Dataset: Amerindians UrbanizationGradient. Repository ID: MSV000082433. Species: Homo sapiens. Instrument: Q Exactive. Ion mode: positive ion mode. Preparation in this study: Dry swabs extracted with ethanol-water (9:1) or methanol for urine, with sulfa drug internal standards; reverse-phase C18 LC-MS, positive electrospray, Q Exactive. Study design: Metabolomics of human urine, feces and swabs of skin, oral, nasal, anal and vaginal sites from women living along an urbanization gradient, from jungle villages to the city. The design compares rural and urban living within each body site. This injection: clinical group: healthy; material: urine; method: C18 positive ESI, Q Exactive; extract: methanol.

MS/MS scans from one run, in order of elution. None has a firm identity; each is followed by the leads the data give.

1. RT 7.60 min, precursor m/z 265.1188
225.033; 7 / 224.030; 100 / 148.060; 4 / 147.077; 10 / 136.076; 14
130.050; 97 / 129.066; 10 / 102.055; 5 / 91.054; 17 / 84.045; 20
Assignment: Best structure, with high confidence: Phenylacetylglutamine, NC(=O)CCC(NC(=O)Cc1ccccc1)C(=O)O (C13H16N2O4, [M+H]+). Likely class: Carboxylic acids and derivatives. (p = 1.00).
Ranked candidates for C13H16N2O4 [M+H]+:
Phenylacetylglutamine, NC(=O)CCC(NC(=O)Cc1ccccc1)C(=O)O (100%)
none of these (0%)
Assigned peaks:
84.045 C4H6NO+
91.054 C7H7+ benzyl/tropylium
102.055 C4H8NO2+
129.066 C5H9N2O2+
130.050 C5H8NO3+ (piece *C(CCC(N)=O)C(=O)O)
136.076 C8H10NO+ (piece *NC(=O)Cc1ccccc1)
147.077 C5H11N2O3+ (piece *NC(CCC(N)=O)C(=O)O)
148.060 C5H10NO4+

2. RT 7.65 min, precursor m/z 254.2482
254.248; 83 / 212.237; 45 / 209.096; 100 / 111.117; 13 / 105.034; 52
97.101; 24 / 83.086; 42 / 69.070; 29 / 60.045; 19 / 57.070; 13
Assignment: Ion C16H32NO+, likely [M+H]+ of C16H31NO; structure open. This scan alone may not settle the call. (p = 0.76).
Assigned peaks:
57.070 C4H9+
60.045 C2H6NO+
69.070 C5H9+
83.086 C6H11+
97.101 C7H13+
111.117 C8H15+
212.237 C14H30N+ (C2H2O lost)
254.248 C16H32NO+ (precursor)

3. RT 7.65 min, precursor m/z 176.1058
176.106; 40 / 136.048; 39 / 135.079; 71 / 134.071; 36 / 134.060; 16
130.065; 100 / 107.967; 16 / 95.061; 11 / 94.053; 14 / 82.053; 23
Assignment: Small ions: 134.071 C7H8N3+, 130.065 C9H8N+.

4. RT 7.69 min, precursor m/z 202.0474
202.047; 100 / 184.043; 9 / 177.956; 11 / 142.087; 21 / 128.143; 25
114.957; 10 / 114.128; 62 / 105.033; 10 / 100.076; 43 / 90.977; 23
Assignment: Ion formula C9H9NNaO3+; adduct and structure open. Another ion of the same compound would help confirm this. Much of the strong signal is not assigned to this ion.

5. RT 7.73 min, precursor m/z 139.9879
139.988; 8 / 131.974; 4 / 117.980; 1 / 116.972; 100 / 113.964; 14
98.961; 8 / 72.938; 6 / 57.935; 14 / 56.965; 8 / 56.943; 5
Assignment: Reads as inorganic or metal-containing ion. (p = 0.80)

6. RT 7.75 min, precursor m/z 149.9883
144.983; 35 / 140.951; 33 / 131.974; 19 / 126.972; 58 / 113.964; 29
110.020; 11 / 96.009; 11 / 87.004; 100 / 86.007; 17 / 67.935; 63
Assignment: Reads as inorganic or metal-containing ion. (p = 0.80)

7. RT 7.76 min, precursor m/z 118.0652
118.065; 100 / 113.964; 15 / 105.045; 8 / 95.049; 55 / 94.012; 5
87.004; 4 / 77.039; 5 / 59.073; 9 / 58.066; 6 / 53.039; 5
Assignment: Best ion formula, uncertain: C8H8N+.

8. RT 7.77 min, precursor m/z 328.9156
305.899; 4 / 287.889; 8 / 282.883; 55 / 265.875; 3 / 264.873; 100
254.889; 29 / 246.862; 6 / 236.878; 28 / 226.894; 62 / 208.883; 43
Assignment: Reads as inorganic or metal-containing ion. (p = 0.80)

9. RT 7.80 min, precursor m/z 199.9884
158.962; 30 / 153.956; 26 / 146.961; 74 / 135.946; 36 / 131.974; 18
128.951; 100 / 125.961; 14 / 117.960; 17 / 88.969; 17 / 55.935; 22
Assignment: Reads as inorganic or metal-containing ion. (p = 0.80)

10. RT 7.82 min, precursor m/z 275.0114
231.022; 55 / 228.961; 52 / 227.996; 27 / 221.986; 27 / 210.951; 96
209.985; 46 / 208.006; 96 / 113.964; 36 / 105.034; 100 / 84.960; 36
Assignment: Reads as inorganic or metal-containing ion. (p = 0.80)

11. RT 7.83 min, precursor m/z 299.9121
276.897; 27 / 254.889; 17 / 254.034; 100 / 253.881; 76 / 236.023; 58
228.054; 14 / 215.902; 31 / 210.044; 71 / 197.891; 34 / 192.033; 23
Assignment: Reads as inorganic or metal-containing ion. This scan alone may not settle the call. (p = 0.77)

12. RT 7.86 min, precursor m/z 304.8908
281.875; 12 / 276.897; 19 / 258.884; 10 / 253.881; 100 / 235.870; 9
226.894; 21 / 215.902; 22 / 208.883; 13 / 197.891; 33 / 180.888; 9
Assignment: Reads as inorganic or metal-containing ion. (p = 0.80)

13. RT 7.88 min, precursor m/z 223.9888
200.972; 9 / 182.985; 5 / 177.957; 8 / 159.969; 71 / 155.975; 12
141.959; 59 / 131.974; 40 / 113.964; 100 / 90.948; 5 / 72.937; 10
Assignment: Reads as inorganic or metal-containing ion. (p = 0.80)

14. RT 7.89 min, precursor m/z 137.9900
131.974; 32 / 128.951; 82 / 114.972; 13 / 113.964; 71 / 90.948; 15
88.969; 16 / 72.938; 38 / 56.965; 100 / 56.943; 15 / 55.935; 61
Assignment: Reads as inorganic or metal-containing ion. (p = 0.80)

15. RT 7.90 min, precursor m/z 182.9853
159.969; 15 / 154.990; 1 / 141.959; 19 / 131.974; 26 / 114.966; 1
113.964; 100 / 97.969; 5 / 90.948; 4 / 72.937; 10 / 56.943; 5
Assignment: Reads as inorganic or metal-containing ion. (p = 0.80)
